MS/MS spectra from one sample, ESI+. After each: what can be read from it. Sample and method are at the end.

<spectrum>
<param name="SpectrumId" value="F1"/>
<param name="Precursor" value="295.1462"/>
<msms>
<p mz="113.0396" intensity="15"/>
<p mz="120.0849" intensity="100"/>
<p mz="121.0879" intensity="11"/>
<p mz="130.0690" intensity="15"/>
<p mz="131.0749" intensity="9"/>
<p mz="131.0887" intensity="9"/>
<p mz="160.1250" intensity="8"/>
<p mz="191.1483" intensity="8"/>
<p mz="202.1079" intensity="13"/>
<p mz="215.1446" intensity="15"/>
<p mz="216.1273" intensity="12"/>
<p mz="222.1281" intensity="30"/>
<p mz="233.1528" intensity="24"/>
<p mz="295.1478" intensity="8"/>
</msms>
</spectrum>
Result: Low-mass fragments fit 113.0396 C9H5+. Candidate ion formulas, none certain: C15H23N2O2S+ 0.09. RT = 3.8 min

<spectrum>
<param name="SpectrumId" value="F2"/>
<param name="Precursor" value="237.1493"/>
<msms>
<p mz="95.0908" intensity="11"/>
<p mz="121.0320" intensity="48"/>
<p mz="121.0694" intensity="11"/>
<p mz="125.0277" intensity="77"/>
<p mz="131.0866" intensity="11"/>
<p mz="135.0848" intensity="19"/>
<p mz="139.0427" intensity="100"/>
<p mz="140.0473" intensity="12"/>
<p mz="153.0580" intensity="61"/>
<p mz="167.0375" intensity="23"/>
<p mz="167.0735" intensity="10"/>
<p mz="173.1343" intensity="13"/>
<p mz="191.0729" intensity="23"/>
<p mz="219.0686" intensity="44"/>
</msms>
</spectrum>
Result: Losses from the precursor: CH2O2 + H2O to 173.1343. Tentative composition C14H21O3+. Another ion of the same compound would help confirm this. Much of the strong signal is not assigned to this ion. RT = 3.9 min

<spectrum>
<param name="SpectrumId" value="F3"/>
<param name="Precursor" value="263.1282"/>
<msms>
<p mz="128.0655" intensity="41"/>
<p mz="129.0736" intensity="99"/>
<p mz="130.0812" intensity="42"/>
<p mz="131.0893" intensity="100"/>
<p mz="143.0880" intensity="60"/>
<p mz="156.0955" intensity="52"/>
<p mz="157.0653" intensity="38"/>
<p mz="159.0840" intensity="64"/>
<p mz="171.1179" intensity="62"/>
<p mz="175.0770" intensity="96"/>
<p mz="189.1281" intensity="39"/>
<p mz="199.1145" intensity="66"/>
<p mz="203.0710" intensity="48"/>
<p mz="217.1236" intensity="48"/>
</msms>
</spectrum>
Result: Losses from the precursor: CH2O2 to 217.1236, CH2O2 + H2O to 199.1145, C2H2O3 to 189.1281. Low-mass fragments fit 171.1179 C13H15+. RT = 4.2 min

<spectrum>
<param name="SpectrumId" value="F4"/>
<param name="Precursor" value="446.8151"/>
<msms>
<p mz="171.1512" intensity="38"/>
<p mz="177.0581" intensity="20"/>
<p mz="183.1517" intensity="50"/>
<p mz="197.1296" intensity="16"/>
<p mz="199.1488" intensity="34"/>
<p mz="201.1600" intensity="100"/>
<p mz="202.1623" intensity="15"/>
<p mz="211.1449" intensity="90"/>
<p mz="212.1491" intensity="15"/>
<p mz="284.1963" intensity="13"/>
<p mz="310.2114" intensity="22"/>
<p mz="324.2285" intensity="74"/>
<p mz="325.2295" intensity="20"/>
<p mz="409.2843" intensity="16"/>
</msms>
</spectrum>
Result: Low-mass fragments fit 171.1512 C9H19N2O+. RT = 4.3 min

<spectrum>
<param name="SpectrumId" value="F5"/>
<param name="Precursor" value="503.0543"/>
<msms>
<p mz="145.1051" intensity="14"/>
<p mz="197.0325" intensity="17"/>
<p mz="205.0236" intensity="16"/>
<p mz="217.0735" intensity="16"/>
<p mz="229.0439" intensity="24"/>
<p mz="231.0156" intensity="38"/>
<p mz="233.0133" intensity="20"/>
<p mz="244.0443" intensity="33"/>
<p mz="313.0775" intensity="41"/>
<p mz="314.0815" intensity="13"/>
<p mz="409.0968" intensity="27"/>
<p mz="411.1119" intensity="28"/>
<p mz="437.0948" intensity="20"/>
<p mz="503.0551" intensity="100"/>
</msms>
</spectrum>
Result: Tentative composition C20H20N2NaO8S2+. Another ion of the same compound would help confirm this. (p = 0.68). RT = 4.1 min

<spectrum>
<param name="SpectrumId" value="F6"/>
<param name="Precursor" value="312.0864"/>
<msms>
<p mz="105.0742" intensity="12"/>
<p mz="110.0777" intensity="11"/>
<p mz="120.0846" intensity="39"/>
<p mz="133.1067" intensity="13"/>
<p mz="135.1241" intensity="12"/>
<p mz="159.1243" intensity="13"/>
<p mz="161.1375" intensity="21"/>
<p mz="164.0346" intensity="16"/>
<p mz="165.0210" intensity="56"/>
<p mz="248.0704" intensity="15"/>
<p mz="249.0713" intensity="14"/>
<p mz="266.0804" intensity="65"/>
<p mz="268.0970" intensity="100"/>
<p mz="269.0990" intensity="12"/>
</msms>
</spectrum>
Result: Main product ions: 268.0970 C16H14NO3+, 248.0704 C16H10NO2+, 164.0346 C8H6NO3+. Tentative composition C17H14NO5+. RT = 3.8 min

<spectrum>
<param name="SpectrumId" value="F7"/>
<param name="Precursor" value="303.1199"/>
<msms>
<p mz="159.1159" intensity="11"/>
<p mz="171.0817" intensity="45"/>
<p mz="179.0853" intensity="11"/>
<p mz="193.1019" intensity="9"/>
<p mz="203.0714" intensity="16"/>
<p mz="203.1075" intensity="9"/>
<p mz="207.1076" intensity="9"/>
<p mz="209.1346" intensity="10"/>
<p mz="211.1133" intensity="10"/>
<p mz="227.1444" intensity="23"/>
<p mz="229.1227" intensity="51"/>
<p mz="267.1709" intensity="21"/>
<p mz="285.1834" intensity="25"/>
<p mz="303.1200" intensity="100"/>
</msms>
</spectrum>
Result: Losses from the precursor: C2H2O3 to 229.1227. Fragment formulas: 211.1133 C15H15O+, 203.1075 C13H15O2+, 203.0714 C12H11O3+, 171.0817 C12H11O+. Tentative composition C15H20NaO5+. RT = 4.2 min

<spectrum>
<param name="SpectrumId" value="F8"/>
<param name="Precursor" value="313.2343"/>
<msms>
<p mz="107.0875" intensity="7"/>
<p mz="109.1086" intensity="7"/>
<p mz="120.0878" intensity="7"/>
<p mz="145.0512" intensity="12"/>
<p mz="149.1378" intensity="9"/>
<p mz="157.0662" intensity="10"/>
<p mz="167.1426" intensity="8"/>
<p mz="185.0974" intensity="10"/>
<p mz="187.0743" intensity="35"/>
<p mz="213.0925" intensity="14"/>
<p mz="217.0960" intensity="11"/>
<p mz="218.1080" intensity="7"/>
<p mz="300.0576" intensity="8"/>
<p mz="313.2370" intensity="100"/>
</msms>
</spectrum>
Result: No confident match or formula. RT = 4.8 min

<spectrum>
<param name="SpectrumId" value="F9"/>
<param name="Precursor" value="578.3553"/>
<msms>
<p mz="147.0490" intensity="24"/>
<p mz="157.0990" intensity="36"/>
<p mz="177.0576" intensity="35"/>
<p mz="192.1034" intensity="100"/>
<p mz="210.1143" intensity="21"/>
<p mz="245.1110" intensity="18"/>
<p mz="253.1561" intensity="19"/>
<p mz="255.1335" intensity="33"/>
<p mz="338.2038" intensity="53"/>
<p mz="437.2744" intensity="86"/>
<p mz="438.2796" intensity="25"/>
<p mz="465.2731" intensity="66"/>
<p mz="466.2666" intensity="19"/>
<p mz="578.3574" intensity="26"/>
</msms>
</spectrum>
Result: Main product ions: 465.2731 C23H37N4O6+, 192.1034 C11H14NO2+. [M+H]+ of C29H47N5O7; probably destruxin A, C=CCC1OC(=O)CCNC(=O)C(C)N(C)C(=O)C(C(C)C)N(C)C(=O)C(C(C)CC)NC(=O)C2CCCN2C1=O or a near isomer. (p = 0.73). RT = 4.7 min

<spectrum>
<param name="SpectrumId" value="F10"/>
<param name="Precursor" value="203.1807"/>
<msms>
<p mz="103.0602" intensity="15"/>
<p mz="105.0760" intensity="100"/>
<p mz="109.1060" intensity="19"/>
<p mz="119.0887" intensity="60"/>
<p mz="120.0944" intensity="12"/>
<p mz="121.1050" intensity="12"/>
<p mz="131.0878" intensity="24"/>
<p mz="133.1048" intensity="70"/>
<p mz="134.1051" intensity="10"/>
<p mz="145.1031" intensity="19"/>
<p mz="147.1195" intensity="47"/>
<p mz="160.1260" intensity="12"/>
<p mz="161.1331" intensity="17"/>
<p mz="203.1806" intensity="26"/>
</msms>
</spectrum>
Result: Losses from the precursor: C4H8 to 147.1195. Low-mass fragments fit 161.1331 C12H17+. RT = 4.8 min

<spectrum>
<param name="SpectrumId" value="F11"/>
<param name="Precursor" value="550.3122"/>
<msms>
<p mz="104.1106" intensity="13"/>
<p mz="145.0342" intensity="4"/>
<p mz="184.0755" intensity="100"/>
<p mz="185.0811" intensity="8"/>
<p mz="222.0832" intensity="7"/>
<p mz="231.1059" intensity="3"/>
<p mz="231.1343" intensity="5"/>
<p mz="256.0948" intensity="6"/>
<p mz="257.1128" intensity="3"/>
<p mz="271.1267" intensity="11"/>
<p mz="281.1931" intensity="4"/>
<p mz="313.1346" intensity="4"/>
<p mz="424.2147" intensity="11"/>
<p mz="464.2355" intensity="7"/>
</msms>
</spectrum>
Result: Assigned ions: 281.1931 C20H25O+, 256.0948 C8H19NO6P+. A weak lead: PS 20:0, C26H50NO10P, [M+H-H2O]+. (p = 0.58). RT = 4.8 min

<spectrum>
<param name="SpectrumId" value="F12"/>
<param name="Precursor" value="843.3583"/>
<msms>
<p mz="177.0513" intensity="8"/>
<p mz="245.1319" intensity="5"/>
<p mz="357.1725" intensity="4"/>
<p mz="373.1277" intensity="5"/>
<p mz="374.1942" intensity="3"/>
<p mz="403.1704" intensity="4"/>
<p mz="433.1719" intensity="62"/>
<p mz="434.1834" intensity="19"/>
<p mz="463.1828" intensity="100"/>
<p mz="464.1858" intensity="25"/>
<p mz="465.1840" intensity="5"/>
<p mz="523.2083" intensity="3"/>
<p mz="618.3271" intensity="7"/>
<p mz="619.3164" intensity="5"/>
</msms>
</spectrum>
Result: Tentative composition C46H52N4NaO10+. (p = 0.78). RT = 3.8 min

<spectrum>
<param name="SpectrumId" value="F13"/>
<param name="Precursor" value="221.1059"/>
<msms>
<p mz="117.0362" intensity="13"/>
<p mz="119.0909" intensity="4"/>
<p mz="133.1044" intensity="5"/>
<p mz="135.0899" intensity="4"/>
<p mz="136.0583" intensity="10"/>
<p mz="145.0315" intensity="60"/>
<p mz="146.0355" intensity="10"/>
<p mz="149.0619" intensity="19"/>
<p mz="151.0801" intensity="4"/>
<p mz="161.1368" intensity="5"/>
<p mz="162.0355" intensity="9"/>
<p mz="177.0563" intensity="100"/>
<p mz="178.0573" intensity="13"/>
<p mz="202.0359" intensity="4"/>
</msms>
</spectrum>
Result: Reads as calcium adduct ion (CaC6H19N3O3+). (p = 0.62). RT = 3.7 min

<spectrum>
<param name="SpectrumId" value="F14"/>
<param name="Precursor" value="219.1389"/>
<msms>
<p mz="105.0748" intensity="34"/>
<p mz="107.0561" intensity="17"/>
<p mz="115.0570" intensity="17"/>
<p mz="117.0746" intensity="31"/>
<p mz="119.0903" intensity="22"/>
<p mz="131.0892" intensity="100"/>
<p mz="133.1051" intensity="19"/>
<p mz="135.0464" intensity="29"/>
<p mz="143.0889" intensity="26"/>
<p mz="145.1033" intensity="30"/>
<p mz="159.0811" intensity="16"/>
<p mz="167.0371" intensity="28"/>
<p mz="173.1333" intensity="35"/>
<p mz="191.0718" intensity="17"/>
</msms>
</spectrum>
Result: Fragments: 173.1333 C13H17+, 159.0811 C11H11O+. Likely formula C14H18O2 ([M+H]+, ion C14H19O2+). Much of the strong signal is not assigned to this ion. RT = 3.9 min

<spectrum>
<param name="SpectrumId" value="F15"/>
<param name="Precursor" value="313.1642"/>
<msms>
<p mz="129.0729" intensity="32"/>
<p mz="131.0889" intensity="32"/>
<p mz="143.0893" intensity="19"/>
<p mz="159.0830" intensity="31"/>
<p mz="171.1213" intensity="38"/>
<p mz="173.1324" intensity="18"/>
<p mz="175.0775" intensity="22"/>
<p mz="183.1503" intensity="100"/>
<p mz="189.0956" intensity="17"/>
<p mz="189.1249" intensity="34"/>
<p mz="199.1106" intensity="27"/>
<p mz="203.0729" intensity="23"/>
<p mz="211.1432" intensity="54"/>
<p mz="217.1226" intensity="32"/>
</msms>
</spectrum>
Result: Ion formula C16H25O6+; adduct and structure open. This scan alone may not settle the call. Much of the strong signal is not assigned to this ion. RT = 4.0 min

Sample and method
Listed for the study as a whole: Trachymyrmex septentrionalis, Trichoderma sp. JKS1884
MS platform: maXis
Sample metadata: treatment: Trichoderma sp. JKS1884; material: fungus garden; time: day 4; extract: dichloromethane:methanol 2:1
Project: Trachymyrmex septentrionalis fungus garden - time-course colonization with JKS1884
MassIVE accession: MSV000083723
